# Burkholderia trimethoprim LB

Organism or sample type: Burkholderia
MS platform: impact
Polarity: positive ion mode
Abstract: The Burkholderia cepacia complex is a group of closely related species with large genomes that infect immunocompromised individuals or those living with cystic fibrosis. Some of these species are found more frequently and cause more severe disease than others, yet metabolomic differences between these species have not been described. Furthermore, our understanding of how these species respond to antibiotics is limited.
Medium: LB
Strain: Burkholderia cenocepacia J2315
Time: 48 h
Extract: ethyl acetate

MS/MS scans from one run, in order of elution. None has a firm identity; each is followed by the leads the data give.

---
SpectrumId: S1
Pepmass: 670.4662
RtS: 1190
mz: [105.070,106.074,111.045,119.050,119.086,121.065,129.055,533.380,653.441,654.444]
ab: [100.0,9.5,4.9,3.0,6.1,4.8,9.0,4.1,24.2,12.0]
ion: ["C8H9+",null,"C6H7O2+",null,"C9H11+","C8H9O+","C6H9O3+",null,"C40H61O7+",null]
-> Likely formula C40H60O7 ([M+NH4]+, ion C40H64NO7+).
Possible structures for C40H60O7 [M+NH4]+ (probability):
  CCCCCCCCCCCCCCCCCC(=O)OCC(O)C1OC(c2ccc(C)cc2)OC2COC(c3ccc(C)cc3)OC21, p=0.48
  something else, p=0.52

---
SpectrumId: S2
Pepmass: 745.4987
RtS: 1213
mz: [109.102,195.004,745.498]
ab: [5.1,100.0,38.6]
ion: ["C8H13+","C3H9NaO6P+","precursor"]
-> Likely formula C38H75O10P ([M+Na]+, ion C38H75NaO10P+). Class: Glycerophospholipids. This scan alone may not settle the call.

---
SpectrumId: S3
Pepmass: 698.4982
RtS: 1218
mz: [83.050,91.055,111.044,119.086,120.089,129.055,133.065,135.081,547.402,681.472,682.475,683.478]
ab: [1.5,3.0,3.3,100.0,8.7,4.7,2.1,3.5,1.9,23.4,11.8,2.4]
ion: [null,null,null,"C9H11+",null,"C6H9O3+",null,null,null,"C42H65O7+","C41H64NO7+",null]
-> Likely formula C42H64O7 ([M+NH4]+, ion C42H68NO7+).
Possible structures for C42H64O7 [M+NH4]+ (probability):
  CCCCCCCCCCCCCCCCCC(=O)OCC(O)C1OC(c2ccc(C)c(C)c2)OC2COC(c3ccc(C)c(C)c3)OC21, p=0.33
  something else, p=0.67

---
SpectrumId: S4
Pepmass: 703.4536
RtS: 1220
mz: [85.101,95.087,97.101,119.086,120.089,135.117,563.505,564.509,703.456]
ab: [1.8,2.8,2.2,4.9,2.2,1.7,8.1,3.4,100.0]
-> Best ion formula, uncertain: C42H64NaO7+. Another ion of the same compound would help confirm this.

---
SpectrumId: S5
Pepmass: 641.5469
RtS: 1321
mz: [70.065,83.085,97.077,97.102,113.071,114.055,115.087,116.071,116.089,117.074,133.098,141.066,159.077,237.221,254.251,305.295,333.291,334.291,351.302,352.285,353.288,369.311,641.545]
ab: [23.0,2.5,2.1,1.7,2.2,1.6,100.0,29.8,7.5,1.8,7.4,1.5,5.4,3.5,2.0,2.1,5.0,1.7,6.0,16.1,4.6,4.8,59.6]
ion: ["C4H8N+",null,null,null,null,null,"C5H11N2O+","C5H10NO2+",null,null,"C5H13N2O2+",null,"C6H11N2O3+",null,null,null,"C21H37N2O+",null,"C21H39N2O2+","C21H38NO3+",null,"C21H41N2O3+","precursor"]
-> Likely formula C37H72N2O6 ([M+H]+, ion C37H73N2O6+).
